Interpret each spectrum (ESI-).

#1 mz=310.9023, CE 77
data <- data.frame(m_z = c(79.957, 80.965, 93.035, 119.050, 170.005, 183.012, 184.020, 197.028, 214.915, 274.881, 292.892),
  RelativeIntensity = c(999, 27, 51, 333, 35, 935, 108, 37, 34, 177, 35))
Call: Reads as inorganic or metal-containing ion. A better scan would help confirm this. The spectrum may be mixed. RT = 1.3 min

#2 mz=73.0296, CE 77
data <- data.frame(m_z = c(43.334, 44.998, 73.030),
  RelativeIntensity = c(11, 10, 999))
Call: Ion formula C3H5O2-; adduct and structure open. A better scan would help confirm this. RT = 1.3 min

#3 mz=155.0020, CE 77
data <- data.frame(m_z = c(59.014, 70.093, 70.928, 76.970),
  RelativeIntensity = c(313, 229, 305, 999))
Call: Best ion formula, uncertain: C3H7O5S-. RT = 1.3 min.
Peaks: 59.014 C2H3O2- (loss of CH4O3S) | 76.970 CHO2S- (loss of C2H6O3)
Possible structures for C3H8O5S [M-H]- (probability): 0.14 methyl 2,2-dihydroxyethanesulfonate, COS(=O)(=O)CC(O)O | 0.03 2-hydroxypropan-2-yl hydrogen sulfate, CC(C)(O)OS(=O)(=O)O | 0.83 none of these

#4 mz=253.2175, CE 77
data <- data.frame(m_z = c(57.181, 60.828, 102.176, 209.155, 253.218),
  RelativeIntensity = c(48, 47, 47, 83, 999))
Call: Ion formula C16H29O2-; adduct and structure open. A better scan would help confirm this. RT = 1.4 min

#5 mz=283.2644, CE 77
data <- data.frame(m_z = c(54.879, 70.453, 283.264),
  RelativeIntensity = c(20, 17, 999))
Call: Best ion formula, uncertain: C18H35O2-. A better scan would help confirm this. RT = 1.4 min

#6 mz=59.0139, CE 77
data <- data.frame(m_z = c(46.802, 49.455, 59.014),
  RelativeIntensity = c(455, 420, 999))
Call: Ion formula C2H3O2-; adduct and structure open. A better scan would help confirm this. RT = 1.4 min

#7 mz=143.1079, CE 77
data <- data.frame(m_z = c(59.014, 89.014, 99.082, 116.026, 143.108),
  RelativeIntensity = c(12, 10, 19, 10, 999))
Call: C8H15O2-; most likely C8H16O2 as [M-H]-. No structure assigned. RT = 1.4 min.
Peaks: 59.014 C2H3O2- (loss of C6H12) | 99.082 C6H11O- (loss of C2H4O) | 143.108 C8H15O2- precursor
Possible structures for C8H16O2 [M-H]- (probability): 0.37 2-Ethylhexanoic acid, CCCCC(CC)C(=O)O | 0.05 2-Isopropylpentanoic acid, CCCC(C(=O)O)C(C)C | 0.04 3-ethyl-4-methylpentanoic acid, CCC(CC(=O)O)C(C)C | 0.54 none of these

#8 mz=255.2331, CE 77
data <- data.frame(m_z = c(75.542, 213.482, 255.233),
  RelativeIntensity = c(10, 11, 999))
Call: Ion formula C16H31O2-; adduct and structure open. A better scan would help confirm this. RT = 1.4 min

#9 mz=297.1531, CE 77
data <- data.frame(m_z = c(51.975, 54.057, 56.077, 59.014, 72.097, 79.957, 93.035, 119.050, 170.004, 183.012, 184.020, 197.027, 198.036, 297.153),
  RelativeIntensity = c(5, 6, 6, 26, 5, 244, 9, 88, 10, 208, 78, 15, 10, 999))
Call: Tentatively 4-decan-3-ylbenzenesulfonic acid, CCCCCCCC(CC)c1ccc(S(=O)(=O)O)cc1 or a related isomer (C16H26O3S, [M-H]-). Likely class: Benzene and substituted derivatives. RT = 1.4 min.
Peaks: 59.014 C2H3O2- | 119.050 C8H7O- (loss of C8H18O2S) | 183.012 C8H7O3S- (loss of C8H18) | 184.020 C8H8O3S-• | 197.027 C9H9O3S- (loss of C7H16) | 297.153 C16H25O3S- precursor
Possible structures for C16H26O3S [M-H]- (probability): 0.26 4-decan-3-ylbenzenesulfonic acid, CCCCCCCC(CC)c1ccc(S(=O)(=O)O)cc1 | 0.13 4-decan-5-ylbenzenesulfonic acid, CCCCCC(CCCC)c1ccc(S(=O)(=O)O)cc1 | 0.10 C10-LAS, CCCCCCC(CCC)c1ccc(S(=O)(=O)O)cc1 | 0.09 4-decan-2-ylbenzenesulfonic acid, CCCCCCCCC(C)c1ccc(S(=O)(=O)O)cc1 | 0.42 none of these

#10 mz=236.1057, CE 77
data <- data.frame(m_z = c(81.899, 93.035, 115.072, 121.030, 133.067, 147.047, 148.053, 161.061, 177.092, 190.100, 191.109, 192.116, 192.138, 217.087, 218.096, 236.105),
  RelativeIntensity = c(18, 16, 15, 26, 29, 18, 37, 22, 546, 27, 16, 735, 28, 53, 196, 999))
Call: Precursor loses H2O to 218.096, CO2 to 192.116. Ranked ion formulas (unconfirmed): C9H19NO4P- (score 0.15, explains 76%). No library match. RT = 1.4 min

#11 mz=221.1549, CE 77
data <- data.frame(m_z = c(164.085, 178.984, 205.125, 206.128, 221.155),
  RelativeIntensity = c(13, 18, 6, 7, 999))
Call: Ion formula C14H21O2-; adduct and structure open. Possibly formed in the source. RT = 1.4 min

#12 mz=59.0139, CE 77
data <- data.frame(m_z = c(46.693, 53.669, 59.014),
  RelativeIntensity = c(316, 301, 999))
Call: Ion formula C2H3O2-; adduct and structure open. A better scan would help confirm this. RT = 1.5 min

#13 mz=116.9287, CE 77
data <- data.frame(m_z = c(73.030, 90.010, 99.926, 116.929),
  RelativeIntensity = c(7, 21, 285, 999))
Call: Reads as inorganic or metal-containing ion. RT = 1.5 min

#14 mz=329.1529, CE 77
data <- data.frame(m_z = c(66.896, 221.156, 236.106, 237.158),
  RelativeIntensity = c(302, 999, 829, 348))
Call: Best ion formula, uncertain: C17H26ClO4-. RT = 1.5 min

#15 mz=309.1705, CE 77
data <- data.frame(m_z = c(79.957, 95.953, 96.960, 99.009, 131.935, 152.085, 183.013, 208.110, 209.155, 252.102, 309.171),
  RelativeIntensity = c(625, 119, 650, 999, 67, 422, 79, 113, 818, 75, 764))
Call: Best ion formula, uncertain: C17H25O5-. A better scan would help confirm this. RT = 1.5 min.
Peaks: 99.009 C4H3O3- | 152.085 C9H12O2-• | 208.110 C12H16O3-• | 209.155 C13H21O2- (loss of C4H4O3) | 309.171 C17H25O5- precursor

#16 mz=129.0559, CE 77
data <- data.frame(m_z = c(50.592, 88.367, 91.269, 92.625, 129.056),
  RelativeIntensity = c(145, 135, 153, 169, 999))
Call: Ion formula C6H9O3-; adduct and structure open. A better scan would help confirm this. RT = 1.5 min

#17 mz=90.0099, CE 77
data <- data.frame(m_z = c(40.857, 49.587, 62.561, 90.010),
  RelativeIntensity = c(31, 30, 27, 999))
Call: Best ion formula, uncertain: C4N3-. A better scan would help confirm this. RT = 1.5 min

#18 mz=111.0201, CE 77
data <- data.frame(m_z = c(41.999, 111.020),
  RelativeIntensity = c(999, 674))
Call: Ion formula C4H3N2O2-; adduct and structure open. A better scan would help confirm this. RT = 1.5 min.
Peaks: 41.999 CNO- (loss of C3H3NO) | 111.020 C4H3N2O2- precursor

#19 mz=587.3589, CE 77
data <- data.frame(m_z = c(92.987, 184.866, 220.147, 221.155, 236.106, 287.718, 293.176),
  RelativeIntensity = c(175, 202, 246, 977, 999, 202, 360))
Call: Best ion formula, uncertain: C34H51O8-. RT = 1.5 min.
Peaks: 220.147 C14H20O2-• | 221.155 C14H21O2- | 236.106 C13H16O4-• | 293.176 C17H25O4-

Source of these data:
Source: Escherichia coli
Mass spectrometer: Thermo Orbitrap Exploris 240
Strain: clinical isolate
Time: 2 h
Material: bacterial cell pellet
Dose: 4x MIC
Title: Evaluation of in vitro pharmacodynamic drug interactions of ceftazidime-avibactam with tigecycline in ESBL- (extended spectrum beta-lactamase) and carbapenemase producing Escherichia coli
